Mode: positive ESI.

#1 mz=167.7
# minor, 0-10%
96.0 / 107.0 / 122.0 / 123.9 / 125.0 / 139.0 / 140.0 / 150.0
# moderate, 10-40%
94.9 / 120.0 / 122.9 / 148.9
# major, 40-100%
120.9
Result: Likely inorganic or metal-containing ion. Confidence 0.65. RT 8.7 min.

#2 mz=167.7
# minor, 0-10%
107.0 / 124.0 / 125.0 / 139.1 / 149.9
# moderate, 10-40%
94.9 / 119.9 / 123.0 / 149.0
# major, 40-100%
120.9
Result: Likely inorganic or metal-containing ion. Confidence 0.65. RT 6.5 min.

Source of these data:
Source: Ralstonia solanacearum
Instrument: LTQ FT
Preparation in this study: Cultures grown alone or side-by-side on agar medium; extracted with butanol or ACN:H2O (one with DMF:H2O:TFA); LTQ FT mass spectrometry.
Treatment: monoculture (grown alone)
Extract: acetonitrile:water
Strain: GMI1000
Study: Peanut Pathogen Interactions
